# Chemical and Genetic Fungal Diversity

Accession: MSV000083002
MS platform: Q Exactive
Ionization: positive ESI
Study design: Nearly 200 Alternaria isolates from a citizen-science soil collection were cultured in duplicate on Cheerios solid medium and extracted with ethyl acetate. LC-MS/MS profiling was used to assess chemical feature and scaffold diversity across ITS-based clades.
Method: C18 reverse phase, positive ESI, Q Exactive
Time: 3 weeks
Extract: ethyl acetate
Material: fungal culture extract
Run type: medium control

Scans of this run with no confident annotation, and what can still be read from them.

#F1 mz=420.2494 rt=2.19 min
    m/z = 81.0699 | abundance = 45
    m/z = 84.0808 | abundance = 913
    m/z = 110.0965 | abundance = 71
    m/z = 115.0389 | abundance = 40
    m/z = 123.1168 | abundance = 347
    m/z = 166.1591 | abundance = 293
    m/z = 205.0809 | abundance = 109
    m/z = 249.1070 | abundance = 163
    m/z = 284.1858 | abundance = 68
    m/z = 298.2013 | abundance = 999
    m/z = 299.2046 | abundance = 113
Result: Low-mass fragments fit 166.1591 C11H20N+, 123.1168 C9H15+, 110.0965 C7H12N+, 84.0808 C5H10N+. Often a marker: 84.0808 (lysine or pipecolate immonium); isomers are possible. Tentative formulas, best first: C22H34N3O5+, score 0.37.

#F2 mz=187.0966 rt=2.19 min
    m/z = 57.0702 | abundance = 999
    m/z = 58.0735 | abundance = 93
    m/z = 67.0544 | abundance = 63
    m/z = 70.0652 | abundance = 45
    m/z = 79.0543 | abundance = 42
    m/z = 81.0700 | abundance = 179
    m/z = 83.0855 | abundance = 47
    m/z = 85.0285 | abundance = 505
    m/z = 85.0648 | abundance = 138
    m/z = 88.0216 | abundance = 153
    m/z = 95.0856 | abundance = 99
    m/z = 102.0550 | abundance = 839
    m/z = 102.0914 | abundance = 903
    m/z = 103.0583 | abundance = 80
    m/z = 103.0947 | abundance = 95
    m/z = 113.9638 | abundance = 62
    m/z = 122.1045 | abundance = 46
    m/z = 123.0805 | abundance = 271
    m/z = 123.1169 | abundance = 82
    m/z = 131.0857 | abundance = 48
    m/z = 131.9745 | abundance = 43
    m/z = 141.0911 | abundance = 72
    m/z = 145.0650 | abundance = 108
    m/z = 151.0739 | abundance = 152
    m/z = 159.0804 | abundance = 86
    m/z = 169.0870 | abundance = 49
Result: Best ion formula, uncertain: C9H15O4+.

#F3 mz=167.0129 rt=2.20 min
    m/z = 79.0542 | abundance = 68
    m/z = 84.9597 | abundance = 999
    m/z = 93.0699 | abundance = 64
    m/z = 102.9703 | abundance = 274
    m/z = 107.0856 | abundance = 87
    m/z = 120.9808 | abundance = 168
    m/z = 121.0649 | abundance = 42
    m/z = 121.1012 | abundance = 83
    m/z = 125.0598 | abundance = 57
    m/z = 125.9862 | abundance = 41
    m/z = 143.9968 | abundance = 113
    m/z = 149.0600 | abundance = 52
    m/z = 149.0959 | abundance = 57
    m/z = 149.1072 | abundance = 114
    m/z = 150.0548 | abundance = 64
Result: Likely calcium adduct ion: CaC5H7N2O2+. This scan alone may not settle the call. Estimated probability 0.87.

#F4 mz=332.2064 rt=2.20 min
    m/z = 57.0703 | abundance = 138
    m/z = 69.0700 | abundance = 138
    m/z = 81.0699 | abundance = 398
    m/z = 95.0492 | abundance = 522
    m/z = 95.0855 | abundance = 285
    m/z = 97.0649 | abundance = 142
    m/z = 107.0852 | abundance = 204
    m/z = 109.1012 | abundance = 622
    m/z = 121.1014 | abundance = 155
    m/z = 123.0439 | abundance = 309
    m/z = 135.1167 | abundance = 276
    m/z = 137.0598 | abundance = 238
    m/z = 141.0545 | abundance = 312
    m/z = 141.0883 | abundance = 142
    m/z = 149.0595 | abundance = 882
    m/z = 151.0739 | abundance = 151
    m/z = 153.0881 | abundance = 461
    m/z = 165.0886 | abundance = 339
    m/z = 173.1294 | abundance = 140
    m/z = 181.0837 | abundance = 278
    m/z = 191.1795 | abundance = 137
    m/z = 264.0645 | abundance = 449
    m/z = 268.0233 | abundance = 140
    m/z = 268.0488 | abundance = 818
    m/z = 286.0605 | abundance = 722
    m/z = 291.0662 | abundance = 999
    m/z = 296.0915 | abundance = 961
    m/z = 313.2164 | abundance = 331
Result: Best ion formula, uncertain: C16H30NO6+. This scan alone may not settle the call.

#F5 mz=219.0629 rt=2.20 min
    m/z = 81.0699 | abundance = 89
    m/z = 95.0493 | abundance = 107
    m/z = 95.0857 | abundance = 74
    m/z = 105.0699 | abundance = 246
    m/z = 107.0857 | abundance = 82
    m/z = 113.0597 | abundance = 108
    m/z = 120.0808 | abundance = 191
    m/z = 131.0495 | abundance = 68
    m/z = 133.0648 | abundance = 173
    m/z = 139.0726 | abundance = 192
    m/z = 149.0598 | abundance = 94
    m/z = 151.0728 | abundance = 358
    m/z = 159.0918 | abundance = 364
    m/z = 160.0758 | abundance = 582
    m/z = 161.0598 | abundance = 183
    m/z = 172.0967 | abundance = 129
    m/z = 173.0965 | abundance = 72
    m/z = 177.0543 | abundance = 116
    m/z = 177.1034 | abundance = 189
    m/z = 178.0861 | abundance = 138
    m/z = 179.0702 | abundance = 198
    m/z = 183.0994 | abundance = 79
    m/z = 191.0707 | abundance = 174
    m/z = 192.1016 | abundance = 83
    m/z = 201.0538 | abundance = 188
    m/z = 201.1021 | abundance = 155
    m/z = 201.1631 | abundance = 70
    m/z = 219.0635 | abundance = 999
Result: Low-mass fragments fit 113.0597 C6H9O2+, 107.0857 C8H11+, 105.0699 C8H9+, 95.0857 C7H11+, 95.0493 C6H7O+, 81.0699 C6H9+.

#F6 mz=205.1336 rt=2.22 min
    m/z = 69.0337 | abundance = 12 | annotation = C4H5O+
    m/z = 84.0808 | abundance = 60 | annotation = C5H10N+
    m/z = 105.0699 | abundance = 13 | annotation = C8H9+
    m/z = 109.0285 | abundance = 13
    m/z = 116.0531 | abundance = 15
    m/z = 118.0652 | abundance = 11 | annotation = C8H8N+ (loss of C4H9NO)
    m/z = 136.1122 | abundance = 255 | annotation = C9H14N+ (loss of C3H3NO)
    m/z = 137.1157 | abundance = 16
    m/z = 141.9788 | abundance = 14
    m/z = 145.0650 | abundance = 42 | annotation = C10H9O+ (loss of C2H8N2)
    m/z = 145.1015 | abundance = 15 | annotation = C11H13+ (loss of CH4N2O)
    m/z = 147.0440 | abundance = 16
    m/z = 159.0804 | abundance = 23 | annotation = C11H11O+ (loss of CH6N2)
    m/z = 159.1166 | abundance = 16
    m/z = 160.0752 | abundance = 19 | annotation = C10H10NO+ (loss of C2H7N)
    m/z = 163.0749 | abundance = 15
    m/z = 164.0339 | abundance = 15
    m/z = 164.0700 | abundance = 22
    m/z = 175.0753 | abundance = 12
    m/z = 177.0891 | abundance = 18
    m/z = 187.0737 | abundance = 49
    m/z = 187.0876 | abundance = 11
    m/z = 187.1237 | abundance = 25 | annotation = C12H15N2+ (loss of H2O)
    m/z = 188.0344 | abundance = 180
    m/z = 188.0696 | abundance = 14
    m/z = 188.1071 | abundance = 228 | annotation = C12H14NO+ (loss of NH3)
    m/z = 189.1110 | abundance = 22
    m/z = 205.1339 | abundance = 999 | annotation = precursor
Result: Best ion formula, uncertain: C12H17N2O+. Estimated probability 0.79.

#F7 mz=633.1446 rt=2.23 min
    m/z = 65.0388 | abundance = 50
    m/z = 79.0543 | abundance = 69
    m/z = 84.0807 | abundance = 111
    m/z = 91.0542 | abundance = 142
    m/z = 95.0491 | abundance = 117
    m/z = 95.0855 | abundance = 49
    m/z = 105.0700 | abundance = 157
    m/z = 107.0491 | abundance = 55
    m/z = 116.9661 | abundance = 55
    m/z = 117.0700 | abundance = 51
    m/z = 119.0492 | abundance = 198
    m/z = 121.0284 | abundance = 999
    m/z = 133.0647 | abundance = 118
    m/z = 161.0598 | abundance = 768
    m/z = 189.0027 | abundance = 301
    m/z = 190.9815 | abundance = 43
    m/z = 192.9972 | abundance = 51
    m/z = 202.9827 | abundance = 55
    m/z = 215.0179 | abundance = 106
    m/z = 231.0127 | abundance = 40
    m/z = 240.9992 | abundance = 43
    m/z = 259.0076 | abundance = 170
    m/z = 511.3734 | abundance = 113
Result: Low-mass fragments fit 117.0700 C9H9+, 107.0491 C7H7O+, 105.0700 C8H9+, 95.0491 C6H7O+, 91.0542 C7H7+, 84.0807 C5H10N+, 79.0543 C6H7+, 65.0388 C5H5+.

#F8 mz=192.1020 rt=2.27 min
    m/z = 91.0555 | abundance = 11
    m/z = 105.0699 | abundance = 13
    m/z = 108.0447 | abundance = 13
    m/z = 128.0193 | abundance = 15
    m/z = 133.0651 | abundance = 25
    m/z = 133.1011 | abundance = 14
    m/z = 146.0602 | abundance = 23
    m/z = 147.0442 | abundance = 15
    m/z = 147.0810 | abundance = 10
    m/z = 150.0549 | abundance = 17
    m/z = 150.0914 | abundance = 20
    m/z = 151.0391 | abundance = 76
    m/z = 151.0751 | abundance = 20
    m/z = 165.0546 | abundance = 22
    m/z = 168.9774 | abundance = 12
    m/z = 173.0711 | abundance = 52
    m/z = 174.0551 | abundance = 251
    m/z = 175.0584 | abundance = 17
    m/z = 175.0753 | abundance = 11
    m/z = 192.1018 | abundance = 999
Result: Best ion formula, uncertain: C11H14NO2+. This scan alone may not settle the call.
